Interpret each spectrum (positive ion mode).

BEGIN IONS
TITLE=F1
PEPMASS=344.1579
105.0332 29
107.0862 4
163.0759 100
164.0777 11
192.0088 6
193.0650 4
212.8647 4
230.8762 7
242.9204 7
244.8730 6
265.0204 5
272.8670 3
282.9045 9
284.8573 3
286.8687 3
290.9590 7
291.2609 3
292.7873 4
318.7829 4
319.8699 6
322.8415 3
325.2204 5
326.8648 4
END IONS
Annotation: [M+H]+ of C20H22O5; a weak lead is Di(propylene glycol) dibenzoate, CC(COCC(C)OC(=O)c1ccccc1)OC(=O)c1ccccc1 or something close to it. What was isolated is the M+1 isotope of that ion. Estimated probability 0.63. Observed at 11.5 min.

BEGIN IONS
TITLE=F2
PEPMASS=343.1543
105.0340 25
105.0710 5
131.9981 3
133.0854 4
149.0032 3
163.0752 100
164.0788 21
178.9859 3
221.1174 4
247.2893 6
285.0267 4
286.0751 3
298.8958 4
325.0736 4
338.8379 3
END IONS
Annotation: Likely Di(propylene glycol) dibenzoate, CC(COCC(C)OC(=O)c1ccccc1)OC(=O)c1ccccc1 or a close isomer (C20H22O5, [M+H]+). Likely class: Benzene and substituted derivatives. A better scan would help confirm this. Estimated probability 0.78. Observed at 11.8 min.
Candidates for C20H22O5 [M+H]+, with the chance of each: Di(propylene glycol) dibenzoate, CC(COCC(C)OC(=O)c1ccccc1)OC(=O)c1ccccc1 (35%) | 2-(2-benzoyloxypropoxy)propyl benzoate, CC(COC(=O)c1ccccc1)OCC(C)OC(=O)c1ccccc1 (8%) | 3-(3-benzoyloxypropoxy)propyl benzoate, O=C(OCCCOCCCOC(=O)c1ccccc1)c1ccccc1 (7%) | 2-(1-benzoyloxypropan-2-yloxy)propyl benzoate, CC(COC(=O)c1ccccc1)OC(C)COC(=O)c1ccccc1 (6%) | not listed (44%)

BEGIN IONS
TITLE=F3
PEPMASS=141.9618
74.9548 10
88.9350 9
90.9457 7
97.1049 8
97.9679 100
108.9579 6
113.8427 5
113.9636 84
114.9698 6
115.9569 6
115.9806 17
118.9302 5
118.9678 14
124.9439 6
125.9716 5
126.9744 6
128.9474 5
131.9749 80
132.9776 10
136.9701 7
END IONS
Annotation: Likely inorganic or metal-containing ion. Estimated probability 0.80. Observed at 11.8 min.

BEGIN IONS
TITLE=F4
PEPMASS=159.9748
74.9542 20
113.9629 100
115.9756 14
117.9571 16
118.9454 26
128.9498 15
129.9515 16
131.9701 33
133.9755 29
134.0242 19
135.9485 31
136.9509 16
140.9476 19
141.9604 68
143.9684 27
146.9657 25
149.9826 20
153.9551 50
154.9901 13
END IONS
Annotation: Likely inorganic or metal-containing ion. Estimated probability 0.65. Observed at 11.8 min.

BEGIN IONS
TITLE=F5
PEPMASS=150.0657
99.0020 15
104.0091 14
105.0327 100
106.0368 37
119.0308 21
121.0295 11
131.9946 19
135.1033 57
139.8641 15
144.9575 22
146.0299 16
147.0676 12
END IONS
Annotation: Ion formula probably C7H8N3O+. A better scan would help confirm this. Observed at 11.9 min.

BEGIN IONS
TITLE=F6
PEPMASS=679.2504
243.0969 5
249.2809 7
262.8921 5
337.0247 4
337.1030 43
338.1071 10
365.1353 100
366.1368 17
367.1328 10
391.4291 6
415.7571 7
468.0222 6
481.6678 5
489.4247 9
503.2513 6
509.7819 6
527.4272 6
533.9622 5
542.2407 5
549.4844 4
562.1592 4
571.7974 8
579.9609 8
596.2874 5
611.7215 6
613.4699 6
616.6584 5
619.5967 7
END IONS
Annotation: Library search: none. Formula candidates: C35H39N2O12+ (score 0.09, explains 49%). Observed at 12.1 min.

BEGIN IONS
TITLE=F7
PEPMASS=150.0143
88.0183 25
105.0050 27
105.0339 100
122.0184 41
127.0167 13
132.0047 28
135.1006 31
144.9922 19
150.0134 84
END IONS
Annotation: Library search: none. No formula scored well. Precursor loses H2O to 132.0047, CO to 122.0184. Observed at 12.3 min.

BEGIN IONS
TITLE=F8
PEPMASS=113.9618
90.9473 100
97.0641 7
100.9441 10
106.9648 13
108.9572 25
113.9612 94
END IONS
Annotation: Likely inorganic or metal-containing ion. Estimated probability 0.80. Observed at 12.4 min.

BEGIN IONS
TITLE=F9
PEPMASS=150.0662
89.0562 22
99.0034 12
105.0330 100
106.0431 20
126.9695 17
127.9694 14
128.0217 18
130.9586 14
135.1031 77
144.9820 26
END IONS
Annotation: The ion is C7H8N3O+. A better scan would help confirm this. Observed at 12.4 min.

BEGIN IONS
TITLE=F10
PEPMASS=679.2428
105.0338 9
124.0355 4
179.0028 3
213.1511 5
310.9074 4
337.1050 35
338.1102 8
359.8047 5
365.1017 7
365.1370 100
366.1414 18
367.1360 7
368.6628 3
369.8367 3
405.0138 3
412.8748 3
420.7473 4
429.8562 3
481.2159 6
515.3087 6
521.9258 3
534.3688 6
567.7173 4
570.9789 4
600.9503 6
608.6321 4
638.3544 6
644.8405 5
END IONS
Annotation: C35H35N8O5S+; most likely C35H34N8O5S as [M+H]+. No structure assigned. A better scan would help confirm this. Estimated probability 0.75. Observed at 12.4 min.
Candidates for C35H34N8O5S [M+H]+, with the chance of each: [C-]#[N+]C(=Cc1cc2c(s1)-c1ccc(N(C)CCOC(=O)NCc3ccc(COc4nc(N)nc5nc[nH]c45)cc3)cc1C2(C)C)C(=O)OC (21%) | COC(=O)C(C#N)=Cc1cc2c(s1)-c1ccc(N(C)CCOC(=O)NCc3ccc(COc4nc(N)nc5nc[nH]c45)cc3)cc1C2(C)C (9%) | not listed (70%)

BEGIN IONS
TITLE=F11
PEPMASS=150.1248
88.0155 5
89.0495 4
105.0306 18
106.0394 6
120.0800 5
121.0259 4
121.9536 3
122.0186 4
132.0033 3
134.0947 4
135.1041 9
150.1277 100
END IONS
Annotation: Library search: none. No formula scored well. Observed at 12.5 min.

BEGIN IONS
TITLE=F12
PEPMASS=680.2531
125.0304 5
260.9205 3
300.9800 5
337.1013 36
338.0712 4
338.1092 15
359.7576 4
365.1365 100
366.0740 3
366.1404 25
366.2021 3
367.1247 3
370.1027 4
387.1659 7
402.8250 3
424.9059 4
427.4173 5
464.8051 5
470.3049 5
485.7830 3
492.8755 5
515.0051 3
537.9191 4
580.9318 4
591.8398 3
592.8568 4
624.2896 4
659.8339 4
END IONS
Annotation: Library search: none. Formula candidates: C30H43NNaO15+ (score 0.12, explains 58%). Observed at 12.5 min.

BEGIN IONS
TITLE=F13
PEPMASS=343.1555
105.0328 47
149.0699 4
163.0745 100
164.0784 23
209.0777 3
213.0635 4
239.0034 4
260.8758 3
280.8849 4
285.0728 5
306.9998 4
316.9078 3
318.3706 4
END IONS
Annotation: [M+H]+ of C20H22O5; a weak lead is Di(propylene glycol) dibenzoate, CC(COCC(C)OC(=O)c1ccccc1)OC(=O)c1ccccc1 or something close to it. A better scan would help confirm this. Estimated probability 0.65. Observed at 12.5 min.
Candidates for C20H22O5 [M+H]+, with the chance of each: Di(propylene glycol) dibenzoate, CC(COCC(C)OC(=O)c1ccccc1)OC(=O)c1ccccc1 (42%) | 2-(2-benzoyloxypropoxy)propyl benzoate, CC(COC(=O)c1ccccc1)OCC(C)OC(=O)c1ccccc1 (6%) | 3-(3-benzoyloxypropoxy)propyl benzoate, O=C(OCCCOCCCOC(=O)c1ccccc1)c1ccccc1 (4%) | not listed (48%)

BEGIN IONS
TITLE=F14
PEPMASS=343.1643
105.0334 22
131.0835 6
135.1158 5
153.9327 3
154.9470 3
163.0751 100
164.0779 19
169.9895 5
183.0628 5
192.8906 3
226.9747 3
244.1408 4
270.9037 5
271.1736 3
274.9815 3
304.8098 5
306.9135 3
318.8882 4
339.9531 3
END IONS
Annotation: C19H23N2O4+; most likely C19H22N2O4 as [M+H]+. No structure assigned. A better scan would help confirm this. Estimated probability 0.77. Observed at 12.6 min.

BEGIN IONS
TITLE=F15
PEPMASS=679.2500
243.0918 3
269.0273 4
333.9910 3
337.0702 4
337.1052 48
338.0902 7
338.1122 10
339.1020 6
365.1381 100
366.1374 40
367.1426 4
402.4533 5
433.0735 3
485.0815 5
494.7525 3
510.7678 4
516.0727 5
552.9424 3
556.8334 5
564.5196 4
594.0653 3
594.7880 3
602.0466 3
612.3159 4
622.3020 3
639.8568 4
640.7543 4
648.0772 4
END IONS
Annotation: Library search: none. Formula candidates: C35H39N2O12+ (score 0.08, explains 66%). Observed at 12.9 min.

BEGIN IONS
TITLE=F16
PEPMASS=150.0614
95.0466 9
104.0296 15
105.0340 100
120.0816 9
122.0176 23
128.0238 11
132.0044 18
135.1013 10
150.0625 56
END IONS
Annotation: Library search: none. No formula scored well. Observed at 12.9 min.

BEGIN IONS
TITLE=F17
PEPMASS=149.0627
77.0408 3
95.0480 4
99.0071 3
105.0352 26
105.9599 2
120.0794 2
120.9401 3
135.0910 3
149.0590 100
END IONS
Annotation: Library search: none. No formula scored well. Observed at 12.9 min.

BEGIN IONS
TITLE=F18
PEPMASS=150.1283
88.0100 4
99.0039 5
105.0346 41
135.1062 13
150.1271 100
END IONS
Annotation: Ion formula probably C10H16N+. A better scan would help confirm this. Observed at 12.9 min.

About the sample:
Instrument: maXis
Study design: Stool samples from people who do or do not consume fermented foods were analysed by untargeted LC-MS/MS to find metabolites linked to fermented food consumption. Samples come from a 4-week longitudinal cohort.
Sample: run type: blank
Study: Danone fermentation study
